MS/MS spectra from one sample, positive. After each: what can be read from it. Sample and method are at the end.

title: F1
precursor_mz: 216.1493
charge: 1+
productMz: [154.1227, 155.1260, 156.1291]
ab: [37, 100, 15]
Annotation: Ion formula probably C13H18N3+. Much of the strong signal is not assigned to this ion. Observed at 176 s.

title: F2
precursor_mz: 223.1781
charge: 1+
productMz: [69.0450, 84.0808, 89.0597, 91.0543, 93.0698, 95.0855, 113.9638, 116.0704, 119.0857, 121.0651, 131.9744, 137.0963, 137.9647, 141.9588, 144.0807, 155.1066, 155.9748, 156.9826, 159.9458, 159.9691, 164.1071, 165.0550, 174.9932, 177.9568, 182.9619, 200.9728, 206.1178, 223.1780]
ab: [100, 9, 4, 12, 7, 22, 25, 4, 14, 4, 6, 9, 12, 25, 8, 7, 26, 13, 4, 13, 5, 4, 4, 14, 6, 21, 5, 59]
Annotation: Composition C11H24N2NaO+; not identified further. Another ion of the same compound would help confirm this. Observed at 136 s.

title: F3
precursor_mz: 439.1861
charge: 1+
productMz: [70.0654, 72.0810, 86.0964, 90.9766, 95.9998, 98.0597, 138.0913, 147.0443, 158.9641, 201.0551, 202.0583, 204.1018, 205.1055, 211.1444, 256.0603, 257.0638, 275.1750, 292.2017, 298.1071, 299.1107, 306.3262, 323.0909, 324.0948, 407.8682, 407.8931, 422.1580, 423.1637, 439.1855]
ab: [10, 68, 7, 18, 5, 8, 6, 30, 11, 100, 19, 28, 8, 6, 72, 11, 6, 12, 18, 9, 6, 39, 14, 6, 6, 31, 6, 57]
ion: ["C4H8N+", "C4H10N+", "C5H12N+", null, null, "C5H8NO+", "C8H12NO+", "C9H7O2+", null, "C12H9O3+", null, "C12H14NO2+", null, "C11H19N2O2+", "C14H10NO4+", null, "C16H23N2O2+", null, "C17H16NO4+", null, null, "C19H15O5+", null, null, null, null, null, "C24H27N2O6+ (precursor)"]
Annotation: Likely formula C24H26N2O6 ([M+H]+, ion C24H27N2O6+). Estimated probability 0.83. Observed at 165 s.

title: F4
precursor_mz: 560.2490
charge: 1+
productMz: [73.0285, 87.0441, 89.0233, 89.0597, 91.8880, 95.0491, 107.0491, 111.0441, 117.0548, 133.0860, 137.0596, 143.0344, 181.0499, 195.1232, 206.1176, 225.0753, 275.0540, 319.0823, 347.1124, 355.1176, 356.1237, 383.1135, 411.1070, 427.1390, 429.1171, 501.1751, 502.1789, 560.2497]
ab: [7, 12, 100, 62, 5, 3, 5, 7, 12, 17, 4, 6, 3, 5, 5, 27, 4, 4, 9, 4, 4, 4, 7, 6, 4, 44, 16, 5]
ion: ["C3H5O2+", "C4H7O2+", "C3H5O3+", "C4H9O2+", null, null, "C7H7O+", "C6H7O2+", "C5H9O3+", "C6H13O3+", "C8H9O2+", "C6H7O4+", null, "C8H19O5+", "C12H16NO2+", "C11H13O5+", null, "C16H15O7+", "C18H19O7+", null, null, null, null, "C23H23O8+", "C22H21O9+", "C26H29O10+ loss of C3H9N", null, "C29H38NO10+ (precursor)"]
Annotation: Ion formula probably C29H38NO10+. Estimated probability 0.59. Observed at 182 s.

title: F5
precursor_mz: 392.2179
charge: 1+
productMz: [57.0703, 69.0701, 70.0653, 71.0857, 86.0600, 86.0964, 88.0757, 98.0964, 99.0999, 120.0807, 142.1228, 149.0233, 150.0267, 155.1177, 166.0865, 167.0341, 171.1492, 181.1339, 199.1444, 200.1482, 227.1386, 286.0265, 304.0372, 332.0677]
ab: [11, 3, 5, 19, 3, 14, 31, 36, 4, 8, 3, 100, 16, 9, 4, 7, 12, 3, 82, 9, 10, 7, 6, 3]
ion: ["C4H9+", null, "C4H8N+", "C5H11+", null, "C5H12N+", "C4H10NO+", "C6H12N+", null, "C8H10N+", null, "C8H5O3+", null, "C8H15N2O+", "C9H12NO2+", "C8H7O4+", "C9H19N2O+", null, "C10H19N2O2+", null, "C11H19N2O3+", null, null, null]
Annotation: Ion formula probably C20H30N3O5+. Estimated probability 0.62. Observed at 159 s.

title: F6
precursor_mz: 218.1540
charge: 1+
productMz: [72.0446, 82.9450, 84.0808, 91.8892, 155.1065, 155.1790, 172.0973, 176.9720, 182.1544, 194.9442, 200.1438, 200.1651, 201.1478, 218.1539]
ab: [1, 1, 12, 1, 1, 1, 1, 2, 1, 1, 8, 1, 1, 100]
ion: ["C3H6NO+", null, "C5H10N+", null, null, null, null, null, null, null, "C14H18N+ loss of H2O", null, null, "C14H20NO+ (precursor)"]
Annotation: Likely formula C14H19NO ([M+H]+, ion C14H20NO+). Estimated probability 0.77. Observed at 139 s.

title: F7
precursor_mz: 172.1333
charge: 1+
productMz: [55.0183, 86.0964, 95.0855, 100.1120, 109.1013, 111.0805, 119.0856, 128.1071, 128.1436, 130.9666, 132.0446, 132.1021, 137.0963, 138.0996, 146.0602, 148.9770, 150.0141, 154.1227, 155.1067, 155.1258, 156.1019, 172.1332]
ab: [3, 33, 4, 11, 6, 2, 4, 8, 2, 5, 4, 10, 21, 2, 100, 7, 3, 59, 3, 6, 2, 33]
ion: [null, "C5H12N+ loss of C4H6O2", "C7H11+ loss of C2H7NO2", "C6H14N+ loss of C3H4O2", "C8H13+ loss of CH5NO2", null, null, "C7H14NO+ loss of C2H4O", null, null, null, "C6H14NO2+ loss of C3H4", "C9H13O+ loss of H2O + NH3", null, null, null, null, "C9H16NO+ loss of H2O", null, null, null, "C9H18NO2+ (precursor)"]
Annotation: Composition C9H18NO2+; not identified further. Estimated probability 0.98. Observed at 144 s.
Ranked candidates for C9H17NO2 [M+H]+: gabapentin, NCC1(CC(=O)O)CCCCC1 14%; other 86%

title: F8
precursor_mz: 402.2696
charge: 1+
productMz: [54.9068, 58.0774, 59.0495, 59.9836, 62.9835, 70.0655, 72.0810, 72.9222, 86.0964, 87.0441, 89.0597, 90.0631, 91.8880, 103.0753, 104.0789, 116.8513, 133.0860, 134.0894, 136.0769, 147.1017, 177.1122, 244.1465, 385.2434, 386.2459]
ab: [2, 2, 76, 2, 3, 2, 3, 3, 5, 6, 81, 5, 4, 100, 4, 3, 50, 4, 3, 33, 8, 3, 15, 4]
ion: [null, null, "C3H7O+", null, null, null, null, null, null, "C4H7O2+", "C4H9O2+", null, null, "C5H11O2+", null, null, "C6H13O3+", null, null, "C7H15O3+", "C8H17O4+", null, "C17H37O9+ loss of NH3", null]
Annotation: Tentatively COCCOCCOCCOCCOCCOCCOCCOCCO (C17H36O9, [M+NH4]+). Likely class: Organooxygen compounds. Estimated probability 0.70. Observed at 159 s.
Ranked candidates for C17H36O9 [M+NH4]+: COCCOCCOCCOCCOCCOCCOCCOCCO 70%; other 30%

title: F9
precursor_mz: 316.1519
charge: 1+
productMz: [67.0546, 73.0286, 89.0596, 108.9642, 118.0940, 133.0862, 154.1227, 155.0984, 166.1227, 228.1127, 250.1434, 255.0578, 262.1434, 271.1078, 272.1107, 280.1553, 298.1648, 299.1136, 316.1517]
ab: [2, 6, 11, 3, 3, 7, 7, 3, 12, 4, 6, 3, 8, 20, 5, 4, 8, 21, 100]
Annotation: Composition C16H23NNaO4+; not identified further. Another ion of the same compound would help confirm this. Observed at 170 s.

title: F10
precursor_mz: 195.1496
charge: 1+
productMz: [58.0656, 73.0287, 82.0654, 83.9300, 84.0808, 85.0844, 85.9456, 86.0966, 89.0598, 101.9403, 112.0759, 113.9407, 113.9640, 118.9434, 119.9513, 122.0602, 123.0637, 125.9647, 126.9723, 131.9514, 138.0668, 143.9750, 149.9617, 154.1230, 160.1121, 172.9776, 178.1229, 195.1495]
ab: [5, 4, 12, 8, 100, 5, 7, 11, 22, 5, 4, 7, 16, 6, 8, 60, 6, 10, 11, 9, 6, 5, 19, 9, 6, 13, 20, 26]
ion: ["C3H8N+", null, "C5H8N+", null, "C5H10N+", null, null, "C5H12N+", null, null, "C6H10NO+ loss of C5H9N", null, null, null, null, "C7H8NO+ loss of C4H11N", null, null, null, null, null, null, null, "C9H16NO+ loss of C2H3N", "C11H14N+ loss of H2O + NH3", null, "C11H16NO+ loss of NH3", "C11H19N2O+ (precursor)"]
Annotation: Ion formula probably C11H19N2O+. Another ion of the same compound would help confirm this. Estimated probability 0.65. Observed at 134 s.

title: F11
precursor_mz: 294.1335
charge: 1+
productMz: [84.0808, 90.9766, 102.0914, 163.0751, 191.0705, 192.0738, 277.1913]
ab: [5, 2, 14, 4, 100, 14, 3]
ion: ["C5H10N+", null, "C5H12NO+", null, "C11H11O3+", null, null]
Annotation: Likely formula C15H19NO5 ([M+H]+, ion C15H20NO5+). Estimated probability 0.87. Observed at 172 s.
Ranked candidates for C15H19NO5 [M+H]+: COc1ccc(C=CC(=O)NCCCC(=O)O)cc1OC 26%; CCOC(=O)CNC(=O)C=Cc1ccc(OC)c(OC)c1 7%; COC(=O)CCNC(=O)C=Cc1ccc(OC)c(OC)c1 3%; other 64%

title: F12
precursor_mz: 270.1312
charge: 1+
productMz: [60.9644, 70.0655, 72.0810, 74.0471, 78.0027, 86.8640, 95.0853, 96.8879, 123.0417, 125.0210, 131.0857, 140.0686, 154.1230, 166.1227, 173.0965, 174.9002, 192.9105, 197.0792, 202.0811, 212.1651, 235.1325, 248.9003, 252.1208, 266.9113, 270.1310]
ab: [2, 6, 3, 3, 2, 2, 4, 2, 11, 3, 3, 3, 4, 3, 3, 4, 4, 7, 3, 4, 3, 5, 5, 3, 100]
ion: [null, "C4H8N+", "C4H10N+", null, null, null, "C7H11+", null, "C5H8NaO2+", "C4H6NaO3+", "C10H11+", "C5H11NNaO2+", "C9H16NO+", "C10H16NO+", null, null, null, "C8H14NaO4+ loss of C3H7NO", null, null, null, null, "C11H19NNaO4+ loss of H2O", null, "C11H21NNaO5+ (precursor)"]
Annotation: Ion formula probably C11H21NNaO5+. This scan alone may not settle the call. Estimated probability 0.79. Observed at 152 s.

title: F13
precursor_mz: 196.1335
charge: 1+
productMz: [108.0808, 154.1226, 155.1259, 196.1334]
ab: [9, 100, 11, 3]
ion: ["C7H10N+ loss of C4H8O2", "C9H16NO+ loss of C2H2O", null, "C11H18NO2+ (precursor)"]
Annotation: Ion formula probably C11H18NO2+. Estimated probability 0.60. Observed at 177 s.

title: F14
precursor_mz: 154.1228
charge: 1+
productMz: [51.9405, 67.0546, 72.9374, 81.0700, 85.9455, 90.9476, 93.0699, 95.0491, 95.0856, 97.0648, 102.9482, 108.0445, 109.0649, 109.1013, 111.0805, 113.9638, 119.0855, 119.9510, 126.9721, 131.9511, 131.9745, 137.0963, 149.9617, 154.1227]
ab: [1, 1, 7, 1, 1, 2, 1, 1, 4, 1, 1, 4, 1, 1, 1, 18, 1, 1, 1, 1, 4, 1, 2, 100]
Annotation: Likely inorganic or metal-containing ion. Estimated probability 0.80. Observed at 168 s.

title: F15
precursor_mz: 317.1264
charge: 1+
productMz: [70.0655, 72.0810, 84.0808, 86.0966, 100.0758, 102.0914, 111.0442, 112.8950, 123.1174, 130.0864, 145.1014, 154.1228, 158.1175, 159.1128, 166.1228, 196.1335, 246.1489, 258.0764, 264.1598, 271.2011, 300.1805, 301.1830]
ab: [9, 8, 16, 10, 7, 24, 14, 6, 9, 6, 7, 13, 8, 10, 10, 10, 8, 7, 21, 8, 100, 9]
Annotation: Ion formula probably C15H22KN2O3+. Another ion of the same compound would help confirm this. Observed at 136 s.

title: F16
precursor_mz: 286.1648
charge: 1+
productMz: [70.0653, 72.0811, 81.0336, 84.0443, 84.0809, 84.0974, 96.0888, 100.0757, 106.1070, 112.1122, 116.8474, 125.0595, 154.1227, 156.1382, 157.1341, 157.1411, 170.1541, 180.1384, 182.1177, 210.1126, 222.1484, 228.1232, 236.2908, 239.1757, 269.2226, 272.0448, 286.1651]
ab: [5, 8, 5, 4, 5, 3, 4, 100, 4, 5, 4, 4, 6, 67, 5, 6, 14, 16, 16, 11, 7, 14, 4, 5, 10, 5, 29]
ion: ["C4H8N+", "C4H10N+", "C5H5O+", null, "C5H10N+", null, null, "C5H10NO+", null, "C7H14N+", null, "C7H9O2+", "C9H16NO+", "C9H18NO+", null, null, "C10H20NO+", "C11H18NO+", "C10H16NO2+", "C11H16NO3+ loss of C3H8O2", "C13H20NO2+ loss of CH2O2 + H2O", "C11H18NO4+ loss of C3H6O", null, null, null, null, "C14H24NO5+ (precursor)"]
Annotation: Likely formula C14H23NO5 ([M+H]+, ion C14H24NO5+). Estimated probability 0.75. Observed at 139 s.
Ranked candidates for C14H23NO5 [M+H]+: 1-O-methyl 4-O-(5-morpholin-4-ylpentyl) (E)-but-2-enedioate, COC(=O)C=CC(=O)OCCCCCN1CCOCC1 6%; C=CCOC(=O)C1CCC(O)CN1C(=O)OC(C)(C)C 4%; other 90%

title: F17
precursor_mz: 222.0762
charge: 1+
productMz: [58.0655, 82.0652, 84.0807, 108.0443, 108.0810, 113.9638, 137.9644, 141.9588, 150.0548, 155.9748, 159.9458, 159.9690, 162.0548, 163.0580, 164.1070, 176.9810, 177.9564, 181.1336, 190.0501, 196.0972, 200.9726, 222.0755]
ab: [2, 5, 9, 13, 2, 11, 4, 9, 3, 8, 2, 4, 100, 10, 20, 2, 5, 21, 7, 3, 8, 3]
ion: [null, "C5H8N+", null, "C6H6NO+", null, null, null, null, null, null, null, null, "C9H8NO2+ loss of C2H4O2", null, null, null, null, null, "C10H8NO3+ loss of CH4O", null, null, "C11H12NO4+ (precursor)"]
Annotation: Likely formula C11H11NO4 ([M+H]+, ion C11H12NO4+). Estimated probability 0.81. Observed at 163 s.

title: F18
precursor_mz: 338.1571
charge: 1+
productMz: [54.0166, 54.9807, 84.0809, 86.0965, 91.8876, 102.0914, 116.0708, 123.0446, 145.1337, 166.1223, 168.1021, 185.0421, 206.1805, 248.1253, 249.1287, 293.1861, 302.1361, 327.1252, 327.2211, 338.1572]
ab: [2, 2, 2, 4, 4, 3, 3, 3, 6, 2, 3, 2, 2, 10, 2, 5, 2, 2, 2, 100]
ion: [null, null, "C5H10N+", "C5H12N+", null, "C5H12NO+", "C5H10NO2+", "C7H7O2+", null, "C10H16NO+", "C9H14NO2+", "C6H10NaO5+", null, "C12H19NNaO3+ loss of C3H6O3", null, null, null, null, null, "C15H25NNaO6+ (precursor)"]
Annotation: Likely formula C15H25NO6 ([M+Na]+, ion C15H25NNaO6+). This scan alone may not settle the call. Estimated probability 0.92. Observed at 164 s.

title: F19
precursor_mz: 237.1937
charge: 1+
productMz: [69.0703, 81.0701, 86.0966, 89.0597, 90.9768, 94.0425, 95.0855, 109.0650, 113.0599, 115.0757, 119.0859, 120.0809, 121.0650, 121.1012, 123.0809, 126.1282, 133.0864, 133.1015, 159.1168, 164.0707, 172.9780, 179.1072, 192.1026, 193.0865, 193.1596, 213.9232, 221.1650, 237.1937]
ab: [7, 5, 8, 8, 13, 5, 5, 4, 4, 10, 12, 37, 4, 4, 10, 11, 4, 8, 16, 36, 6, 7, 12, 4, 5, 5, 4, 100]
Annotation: Composition C12H26N2NaO+; not identified further. Another ion of the same compound would help confirm this. Observed at 168 s.

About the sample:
Organism or sample type: Homo sapiens
Mass spectrometer: Q Exactive
Study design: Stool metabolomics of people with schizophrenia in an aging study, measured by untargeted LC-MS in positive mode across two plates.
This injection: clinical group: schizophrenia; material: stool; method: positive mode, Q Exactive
Data set: Schizophrenia and aging study
